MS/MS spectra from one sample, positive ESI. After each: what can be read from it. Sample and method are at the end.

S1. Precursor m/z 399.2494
57.0693 / 16 (C4H9+), 71.0849 / 32 (C5H11+), 85.1004 / 30 (C6H13+), 89.0589 / 84 (C4H9O2+), 98.9833 / 14 (H4O4P+), 124.9989 / 69 (C2H6O4P+), 133.0850 / 86 (C6H13O3+), 169.0249 / 40 (C4H10O5P+), 187.0354 / 21 (C4H12O6P+), 231.0614 / 100 (C6H16O7P+)
Annotation?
[M+H]+ of C18H39O7P; a weak lead is 2-[2-(2-dodecoxyethoxy)ethoxy]ethyl dihydrogen phosphate, CCCCCCCCCCCCOCCOCCOCCOP(=O)(O)O or something close to it. Class: Organic phosphoric acids and derivatives. Elutes at 570 s.
Structure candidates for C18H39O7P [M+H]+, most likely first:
2-[2-(2-dodecoxyethoxy)ethoxy]ethyl dihydrogen phosphate, CCCCCCCCCCCCOCCOCCOCCOP(=O)(O)O (39%)
not listed (61%)

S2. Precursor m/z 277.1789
235.1682 / 55 (C15H23O2+ loss of C2H2O), 236.1715 / 6, 277.1785 / 100 (precursor)
Identity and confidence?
C17H25O3+; most likely C17H24O3 as [M+H]+. No structure assigned. Elutes at 571 s.
Structure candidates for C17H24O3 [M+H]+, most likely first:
(3,6-ditert-butyl-2-formylphenyl) acetate, CC(=O)Oc1c(C(C)(C)C)ccc(C(C)(C)C)c1C=O (9%)
(2,6-ditert-butyl-4-formylphenyl) acetate, CC(=O)Oc1c(C(C)(C)C)cc(C=O)cc1C(C)(C)C (4%)
CC(=O)OC=C1C=C(C(C)(C)C)C(=O)C(C(C)(C)C)=C1 (3%)
not listed (84%)

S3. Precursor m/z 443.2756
71.0849 / 22 (C5H11+), 85.1005 / 21 (C6H13+), 89.0590 / 83 (C4H9O2+), 124.9990 / 100 (C2H6O4P+), 133.0851 / 42 (C6H13O3+), 169.0251 / 72 (C4H10O5P+), 177.1112 / 22 (C8H17O4+), 187.0356 / 15 (C4H12O6P+), 231.0616 / 20 (C6H16O7P+), 275.0877 / 41 (C8H20O8P+)
Annotation?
[M+H]+ of C20H43O8P; a weak lead is CCCCCCCCCCCCOCCOCCOCCOCCOP(=O)(O)O or something close to it. Class: Organic phosphoric acids and derivatives. Elutes at 575 s.
Structure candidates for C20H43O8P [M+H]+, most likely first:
CCCCCCCCCCCCOCCOCCOCCOCCOP(=O)(O)O (65%)
not listed (35%)

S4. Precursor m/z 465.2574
279.0590 / 3 (C8H17NaO7P+), 323.2541 / 3 (C18H36NaO3+), 367.2801 / 2, 385.2903 / 57 (C20H42NaO5+ loss of HPO3), 386.2937 / 12, 465.2563 / 100 (precursor)
What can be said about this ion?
Likely CCCCCCCCCCCCOCCOCCOCCOCCOP(=O)(O)O or a close isomer (C20H43O8P, [M+Na]+). Class: Organic phosphoric acids and derivatives. Elutes at 575 s.
Structure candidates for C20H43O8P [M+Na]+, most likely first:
CCCCCCCCCCCCOCCOCCOCCOCCOP(=O)(O)O (72%)
not listed (28%)

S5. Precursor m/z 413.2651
71.0849 / 9 (C5H11+), 85.1005 / 8 (C6H13+), 89.0590 / 42 (C4H9O2+), 98.9835 / 4 (H4O4P+), 124.9990 / 19 (C2H6O4P+), 133.0851 / 61 (C6H13O3+), 143.0095 / 5 (C2H8O5P+), 169.0251 / 14 (C4H10O5P+), 187.0357 / 7 (C4H12O6P+), 231.0616 / 100 (C6H16O7P+)
What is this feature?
[M+H]+ of C19H41O7P; a weak lead is 2-[2-(2-tridecoxyethoxy)ethoxy]ethyl dihydrogen phosphate, CCCCCCCCCCCCCOCCOCCOCCOP(=O)(O)O or something close to it. Elutes at 576 s.
Structure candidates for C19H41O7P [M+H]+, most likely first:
2-[2-(2-tridecoxyethoxy)ethoxy]ethyl dihydrogen phosphate, CCCCCCCCCCCCCOCCOCCOCCOP(=O)(O)O (37%)
CC(C)CCCCCCCCCCOCCOCCOCCOP(=O)(O)O (23%)
CCCCCCCCCCCCCOP(=O)(O)OCCOCCOCCO (3%)
not listed (37%)

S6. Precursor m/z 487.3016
71.0849 / 21 (C5H11+), 85.1005 / 20 (C6H13+), 89.0590 / 57 (C4H9O2+), 124.9990 / 100 (C2H6O4P+), 133.0851 / 47 (C6H13O3+), 169.0250 / 76 (C4H10O5P+), 213.0510 / 16 (C6H14O6P+), 231.0615 / 12 (C6H16O7P+), 257.0771 / 12 (C8H18O7P+), 319.1135 / 21 (C10H24O9P+)
What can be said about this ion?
[M+H]+ of C22H47O9P; a weak lead is CCCCCCCCCCCCOCCOCCOCCOCCOCCOP(=O)(O)O or something close to it. Elutes at 579 s.
Structure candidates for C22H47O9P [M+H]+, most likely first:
CCCCCCCCCCCCOCCOCCOCCOCCOCCOP(=O)(O)O (66%)
not listed (34%)

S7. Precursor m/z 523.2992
323.0847 / 25 (C10H21NaO8P+), 324.0878 / 2, 341.0950 / 2, 381.2952 / 3 (C21H42NaO4+), 443.3316 / 49 (C23H48NaO6+ loss of HPO3), 444.3350 / 11, 505.2859 / 2, 523.2974 / 100 (precursor)
Annotation?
C23H49NaO9P+; most likely C23H49O9P as [M+Na]+. No structure assigned. Elutes at 579 s.
Structure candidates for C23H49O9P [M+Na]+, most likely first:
CCCCCCCCCCCCCOCCOCCOCCOCCOCCOP(=O)(O)O (32%)
CC(C)CCCCCCCCCCOCCOCCOCCOCCOCCOP(=O)(O)O (in silico) (5%)
not listed (63%)

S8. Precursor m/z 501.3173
71.0849 / 26 (C5H11+), 85.1005 / 22 (C6H13+), 89.0590 / 60 (C4H9O2+), 124.9990 / 100 (C2H6O4P+), 133.0851 / 100 (C6H13O3+), 169.0251 / 89 (C4H10O5P+), 213.0510 / 24 (C6H14O6P+), 231.0615 / 15 (C6H16O7P+), 257.0771 / 17 (C8H18O7P+), 319.1134 / 91 (C10H24O9P+)
Best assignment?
[M+H]+ of C23H49O9P; a weak lead is CCCCCCCCCCCCCOCCOCCOCCOCCOCCOP(=O)(O)O or something close to it. Elutes at 579 s.
Structure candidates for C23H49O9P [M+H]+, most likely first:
CCCCCCCCCCCCCOCCOCCOCCOCCOCCOP(=O)(O)O (21%)
not listed (79%)

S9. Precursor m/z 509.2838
323.0846 / 21 (C10H21NaO8P+), 367.2797 / 8 (C20H40NaO4+), 429.3160 / 60 (C22H46NaO6+ loss of HPO3), 430.3192 / 15, 491.2719 / 4 (C22H45NaO8P+ loss of H2O), 509.2817 / 100 (precursor)
What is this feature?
[M+Na]+ of C22H47O9P; a weak lead is CCCCCCCCCCCCOCCOCCOCCOCCOCCOP(=O)(O)O or something close to it. Elutes at 581 s.
Structure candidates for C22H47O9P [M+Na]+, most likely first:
CCCCCCCCCCCCOCCOCCOCCOCCOCCOP(=O)(O)O (62%)
not listed (38%)

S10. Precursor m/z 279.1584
57.0695 / 4 (C4H9+), 149.0226 / 100 (C8H5O3+)
Which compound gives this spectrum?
C16H23O4+; most likely C16H22O4 as [M+H]+. No structure assigned. Class: Benzene and substituted derivatives. Elutes at 582 s.
Structure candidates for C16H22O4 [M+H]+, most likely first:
Dibutyl phthalate, CCCCOC(=O)c1ccccc1C(=O)OCCCC (30%)
Diisobutyl phthalate, CC(C)COC(=O)c1ccccc1C(=O)OCC(C)C (17%)
not listed (53%)

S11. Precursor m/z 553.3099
323.0847 / 4 (C10H21NaO8P+), 367.1106 / 30 (C12H25NaO9P+), 368.1138 / 4, 411.3055 / 12 (C22H44NaO5+), 412.3087 / 3, 473.3420 / 79 (C24H50NaO7+ loss of HPO3), 474.3453 / 20, 535.2973 / 8 (C24H49NaO9P+ loss of H2O), 553.3078 / 100 (precursor)
Identity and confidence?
Tentative composition C24H51NaO10P+. Elutes at 584 s.

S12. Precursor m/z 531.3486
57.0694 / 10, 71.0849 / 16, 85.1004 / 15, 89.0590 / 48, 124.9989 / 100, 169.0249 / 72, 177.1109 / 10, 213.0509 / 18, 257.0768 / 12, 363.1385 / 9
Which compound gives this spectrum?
Ranked ion formulas (unconfirmed): C26H52NaO9+ (score 0.59, explains 89%). Top candidate: [M+Na]+ of C26H52O9. Assuming C26H52NaO9+: main product ions: 177.1109 C8H17O4+, 89.0590 C4H9O2+, 85.1004 C6H13+, 71.0849 C5H11+, 57.0694 C4H9+. Elutes at 587 s.

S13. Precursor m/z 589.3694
71.0849 / 18 (C5H11+), 85.1005 / 16 (C6H13+), 89.0590 / 39 (C4H9O2+), 124.9990 / 100 (C2H6O4P+), 133.0851 / 42 (C6H13O3+), 169.0250 / 74 (C4H10O5P+), 177.1111 / 11 (C8H17O4+), 213.0510 / 22 (C6H14O6P+), 257.0769 / 18 (C8H18O7P+), 407.1653 / 15 (C14H32O11P+)
Best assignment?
C27H58O11P+; most likely C27H57O11P as [M+H]+. No structure assigned. Class: Organic phosphoric acids and derivatives. Elutes at 588 s.
Structure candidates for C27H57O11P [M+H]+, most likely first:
CCCCCCCCCCCCCOCCOCCOCCOCCOCCOCCOCCOP(=O)(O)O (in silico) (6%)
CC(C)CCCCCCCCCCOCCOCCOCCOCCOCCOCCOCCOP(=O)(O)O (in silico) (4%)
not listed (90%)

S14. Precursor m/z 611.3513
323.0854 / 3 (C10H21NaO8P+), 367.1110 / 4 (C12H25NaO9P+), 411.1366 / 43 (C14H29NaO10P+), 412.1407 / 6, 469.3472 / 8 (C25H50NaO6+), 470.3495 / 2, 531.3834 / 77 (C27H56NaO8+ loss of HPO3), 532.3868 / 22, 593.3395 / 7 (C27H55NaO10P+ loss of H2O), 611.3493 / 100 (precursor)
What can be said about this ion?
Tentative composition C27H57NaO11P+. Elutes at 588 s.
Structure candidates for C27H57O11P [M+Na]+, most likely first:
CCCCCCCCCCCCCOCCOCCOCCOCCOCCOCCOCCOP(=O)(O)O (in silico) (14%)
not listed (86%)

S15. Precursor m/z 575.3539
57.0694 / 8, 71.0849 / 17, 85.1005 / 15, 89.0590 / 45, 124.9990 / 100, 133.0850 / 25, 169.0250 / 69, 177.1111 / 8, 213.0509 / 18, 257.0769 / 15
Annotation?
Fragments with one fitting formula: 133.0850 C6H13O3+, 89.0590 C4H9O2+, 85.1005 C6H13+, 71.0849 C5H11+, 57.0694 C4H9+. Possible markers: 133.0850 (polyethylene glycol unit), 89.0590 (polyethylene glycol unit). Ranked ion formulas (unconfirmed): C31H52NaO8+ (score 0.32, explains 100%). Elutes at 588 s.

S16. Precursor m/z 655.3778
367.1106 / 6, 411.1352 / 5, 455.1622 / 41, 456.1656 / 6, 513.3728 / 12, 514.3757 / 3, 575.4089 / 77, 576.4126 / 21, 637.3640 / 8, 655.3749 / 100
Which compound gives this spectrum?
Mass differences fit H2O to 637.3640, HPO3 to 575.4089. Elutes at 590 s.

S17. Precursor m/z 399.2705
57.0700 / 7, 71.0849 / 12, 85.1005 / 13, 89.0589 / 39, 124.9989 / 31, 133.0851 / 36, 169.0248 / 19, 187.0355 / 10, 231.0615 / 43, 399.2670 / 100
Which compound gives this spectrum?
Fragments with one fitting formula: 133.0851 C6H13O3+, 89.0589 C4H9O2+, 85.1005 C6H13+, 71.0849 C5H11+, 57.0700 C4H9+. Possible markers: 133.0851 (polyethylene glycol unit), 89.0589 (polyethylene glycol unit). Elutes at 590 s.

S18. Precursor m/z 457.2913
71.0849 / 13 (C5H11+), 85.1005 / 11 (C6H13+), 89.0590 / 61 (C4H9O2+), 124.9990 / 50 (C2H6O4P+), 133.0851 / 42 (C6H13O3+), 169.0251 / 43 (C4H10O5P+), 177.1111 / 26 (C8H17O4+), 187.0355 / 11 (C4H12O6P+), 231.0616 / 12 (C6H16O7P+), 275.0876 / 100 (C8H20O8P+)
Identity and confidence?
[M+H]+ of C21H45O8P; a weak lead is CCCCCCCCCCCCCOCCOCCOCCOCCOP(=O)(O)O or something close to it. Class: Organic phosphoric acids and derivatives. Elutes at 592 s.
Structure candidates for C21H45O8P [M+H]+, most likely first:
CCCCCCCCCCCCCOCCOCCOCCOCCOP(=O)(O)O (32%)
CC(C)CCCCCCCCCCOCCOCCOCCOCCOP(=O)(O)O (in silico) (3%)
not listed (65%)

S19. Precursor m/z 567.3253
323.0844 / 3, 367.1107 / 52 (C12H25NaO9P+), 368.1142 / 6, 425.3214 / 5 (C23H46NaO5+), 469.3472 / 2, 487.3576 / 69 (C25H52NaO7+ loss of HPO3), 488.3610 / 19, 549.3127 / 4 (C25H51NaO9P+ loss of H2O), 567.3234 / 100 (precursor)
Which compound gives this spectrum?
Tentative composition C25H53NaO10P+. Elutes at 594 s.
Structure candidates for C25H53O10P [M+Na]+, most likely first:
CCCCCCCCCCCCCOCCOCCOCCOCCOCCOCCOP(=O)(O)O (33%)
CC(C)CCCCCCCCCCOCCOCCOCCOCCOCCOCCOP(=O)(O)O (5%)
not listed (62%)

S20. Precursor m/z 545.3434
71.0849 / 20 (C5H11+), 85.1005 / 17 (C6H13+), 89.0590 / 64 (C4H9O2+), 124.9990 / 100 (C2H6O4P+), 133.0851 / 61 (C6H13O3+), 169.0251 / 85 (C4H10O5P+), 177.1112 / 20 (C8H17O4+), 213.0511 / 23 (C6H14O6P+), 257.0771 / 19 (C8H18O7P+), 363.1395 / 49 (C12H28O10P+)
Identity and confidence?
[M+H]+ of C25H53O10P; a weak lead is CCCCCCCCCCCCCOCCOCCOCCOCCOCCOCCOP(=O)(O)O or something close to it. Elutes at 595 s.
Structure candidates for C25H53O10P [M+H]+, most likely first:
CCCCCCCCCCCCCOCCOCCOCCOCCOCCOCCOP(=O)(O)O (18%)
CC(C)CCCCCCCCCCOCCOCCOCCOCCOCCOCCOP(=O)(O)O (8%)
not listed (74%)

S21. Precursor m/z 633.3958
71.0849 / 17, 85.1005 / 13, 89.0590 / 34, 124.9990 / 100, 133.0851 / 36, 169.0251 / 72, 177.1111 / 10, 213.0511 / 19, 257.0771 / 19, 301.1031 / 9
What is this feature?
Fragments with one fitting formula: 133.0851 C6H13O3+, 89.0590 C4H9O2+, 85.1005 C6H13+, 71.0849 C5H11+. Possible markers: 133.0851 (polyethylene glycol unit), 89.0590 (polyethylene glycol unit). Ranked ion formulas (unconfirmed): C34H58NaO9+ (score 0.13, explains 100%). Elutes at 595 s.

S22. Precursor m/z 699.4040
367.1105 / 5, 411.1364 / 5 (C14H29NaO10P+), 455.1623 / 4 (C16H33NaO11P+), 499.1888 / 45 (C18H37NaO12P+), 500.1917 / 8, 557.3988 / 15 (C29H58NaO8+), 619.4355 / 83 (C31H64NaO10+ loss of HPO3), 620.4391 / 28, 681.3914 / 10 (C31H63NaO12P+ loss of H2O), 699.4017 / 100 (precursor)
What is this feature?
[M+Na]+ of C31H65O13P; a weak lead is CCCCCCCCCCCCCOCCOCCOCCOCCOCCOCCOCCOCCOCCOP(=O)(O)O or something close to it. Elutes at 600 s.
Structure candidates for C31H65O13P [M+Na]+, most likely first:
CCCCCCCCCCCCCOCCOCCOCCOCCOCCOCCOCCOCCOCCOP(=O)(O)O (55%)
not listed (45%)

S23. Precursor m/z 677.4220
71.0849 / 14 (C5H11+), 85.1004 / 13 (C6H13+), 89.0590 / 36 (C4H9O2+), 124.9990 / 100 (C2H6O4P+), 133.0851 / 31 (C6H13O3+), 169.0250 / 70 (C4H10O5P+), 177.1110 / 9 (C8H17O4+), 213.0511 / 19 (C6H14O6P+), 257.0772 / 17 (C8H18O7P+), 301.1026 / 10 (C10H22O8P+)
What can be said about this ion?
[M+H]+ of C31H65O13P; a weak lead is CCCCCCCCCCCCCOCCOCCOCCOCCOCCOCCOCCOCCOCCOP(=O)(O)O or something close to it. Class: Organic phosphoric acids and derivatives. Elutes at 601 s.
Structure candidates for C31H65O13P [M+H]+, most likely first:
CCCCCCCCCCCCCOCCOCCOCCOCCOCCOCCOCCOCCOCCOP(=O)(O)O (66%)
not listed (34%)

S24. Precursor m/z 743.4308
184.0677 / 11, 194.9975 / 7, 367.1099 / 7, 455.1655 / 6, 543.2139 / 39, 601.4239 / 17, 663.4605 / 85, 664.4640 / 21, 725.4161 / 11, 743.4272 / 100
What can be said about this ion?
Mass differences fit H2O to 725.4161, HPO3 to 663.4605. Elutes at 602 s.

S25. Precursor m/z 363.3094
57.0699 / 9 (C4H9+), 71.0848 / 14 (C5H11+), 85.1003 / 16 (C6H13+), 89.0589 / 100, 107.0698 / 10 (C4H11O3+), 133.0850 / 53, 151.0953 / 13 (C6H15O4+), 169.0252 / 6, 177.1118 / 7, 195.1208 / 18 (C8H19O5+)
What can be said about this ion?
[M+H]+ of C20H42O5; a weak lead is 3,6,9,12-Tetraoxatetracosan-1-ol, CCCCCCCCCCCCOCCOCCOCCOCCO or something close to it. Elutes at 611 s.
Structure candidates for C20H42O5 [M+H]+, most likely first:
3,6,9,12-Tetraoxatetracosan-1-ol, CCCCCCCCCCCCOCCOCCOCCOCCO (65%)
not listed (35%)

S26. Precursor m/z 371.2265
89.0590 / 100 (C4H9O2+ (*CCOCCO)), 91.0567 / 53, 114.0726 / 10, 133.0851 / 82 (C6H13O3+ (*CCOCCOCCO)), 177.1113 / 14 (C8H17O4+ (*CCOCCOCCOCCO)), 268.9770 / 17, 285.0081 / 54, 299.0601 / 9, 303.0186 / 20, 355.0679 / 28
Best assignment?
Likely Octaethylene glycol, OCCOCCOCCOCCOCCOCCOCCOCCO (C16H34O9, [M+H]+). Class: Organooxygen compounds. Elutes at 613 s.
Structure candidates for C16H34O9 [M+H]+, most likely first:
Octaethylene glycol, OCCOCCOCCOCCOCCOCCOCCOCCO (85%)
not listed (15%)

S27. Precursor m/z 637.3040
147.1160 / 6 (C11H15+), 239.0453 / 5 (C11H12O4P+), 295.1078 / 4 (C15H20O4P+), 337.0218 / 30 (C11H15O8P2+), 393.0840 / 46 (C15H23O8P2+), 469.1146 / 13 (C21H27O8P2+), 525.1769 / 74 (C25H35O8P2+), 526.1805 / 6, 581.2391 / 100 (C29H43O8P2+ loss of C4H8), 582.2424 / 9
Best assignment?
Tentative composition C33H51O8P2+. Elutes at 630 s.
Structure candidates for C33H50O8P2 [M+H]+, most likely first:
CC(C)(C)c1ccc(OP2(=O)OCC3(CO2)COP(=O)(Oc2ccc(C(C)(C)C)cc2C(C)(C)C)OC3)c(C(C)(C)C)c1 (47%)
not listed (53%)

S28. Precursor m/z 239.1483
89.0590 / 100 (C4H9O2+), 107.0695 / 6 (C4H11O3+), 130.0853 / 4, 133.0851 / 65 (C6H13O3+), 151.0952 / 5 (C6H15O4+ loss of C4H8O2), 177.1112 / 6 (C8H17O4+ loss of C2H6O2), 195.1223 / 5 (C8H19O5+ loss of C2H4O), 197.1320 / 4
Best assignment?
Likely pentaethylene glycol, OCCOCCOCCOCCOCCO or a close isomer (C10H22O6, [M+H]+). Class: Organooxygen compounds. Elutes at 633 s.
Structure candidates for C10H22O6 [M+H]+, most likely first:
pentaethylene glycol, OCCOCCOCCOCCOCCO (45%)
not listed (55%)

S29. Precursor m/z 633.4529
71.0851 / 2 (C5H11+), 85.1007 / 1 (C6H13+), 89.0590 / 4 (C4H9O2+), 124.9989 / 12, 133.0851 / 4 (C6H13O3+), 169.0250 / 7, 177.1110 / 1 (C8H17O4+), 213.0495 / 2, 257.0772 / 2, 633.4504 / 100 (precursor)
Identity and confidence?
Tentative composition C32H66NaO10+. Another ion of the same compound would help confirm this. Elutes at 634 s.

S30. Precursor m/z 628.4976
87.0432 / 4 (C4H7O2+), 89.0589 / 81 (C4H9O2+), 107.0693 / 4, 130.0851 / 5, 131.0694 / 3, 133.0849 / 100 (C6H13O3+), 177.1109 / 23 (C8H17O4+), 628.5063 / 3
Annotation?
[M+NH4]+ of C32H66O10; a weak lead is CCCCCCCCCCCCCCOCCOCCOCCOCCOCCOCCOCCOCCOCCO or something close to it. Class: Organooxygen compounds. Elutes at 634 s.
Structure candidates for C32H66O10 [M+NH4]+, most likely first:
CCCCCCCCCCCCCCOCCOCCOCCOCCOCCOCCOCCOCCOCCO (65%)
not listed (35%)

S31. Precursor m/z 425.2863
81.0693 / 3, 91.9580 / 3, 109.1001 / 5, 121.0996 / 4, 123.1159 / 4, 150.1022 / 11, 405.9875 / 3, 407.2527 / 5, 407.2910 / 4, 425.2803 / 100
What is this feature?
Fragments with one fitting formula: 123.1159 C9H15+, 109.1001 C8H13+, 81.0693 C6H9+. Elutes at 636 s.

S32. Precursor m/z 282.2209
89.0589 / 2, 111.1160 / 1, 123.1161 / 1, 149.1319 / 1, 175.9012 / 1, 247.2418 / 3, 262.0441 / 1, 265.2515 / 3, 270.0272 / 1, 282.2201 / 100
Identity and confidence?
Tentative composition C20H28N+. This scan alone may not settle the call. Elutes at 641 s.

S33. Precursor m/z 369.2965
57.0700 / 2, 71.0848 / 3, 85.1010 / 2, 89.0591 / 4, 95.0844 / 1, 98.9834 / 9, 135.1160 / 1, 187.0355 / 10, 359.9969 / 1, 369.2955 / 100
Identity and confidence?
Ion formula C20H42NaO4+; adduct and structure open. Another ion of the same compound would help confirm this. Elutes at 645 s.

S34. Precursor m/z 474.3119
306.1233 / 17 (C16H21NO3P+), 362.1857 / 100 (C20H29NO3P+), 418.2482 / 20 (C24H37NO3P+ loss of C4H8)
Which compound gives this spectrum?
Tentative composition C28H45NO3P+. Class: Benzene and substituted derivatives. Elutes at 647 s.
Structure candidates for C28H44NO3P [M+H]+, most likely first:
CC(C)(C)c1ccc(OP(N)(=O)Oc2ccc(C(C)(C)C)cc2C(C)(C)C)c(C(C)(C)C)c1 (in silico) (18%)
not listed (82%)

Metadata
Source given for the study: environmental samples
MS platform: LTQ Orbitrap Elite
Sample: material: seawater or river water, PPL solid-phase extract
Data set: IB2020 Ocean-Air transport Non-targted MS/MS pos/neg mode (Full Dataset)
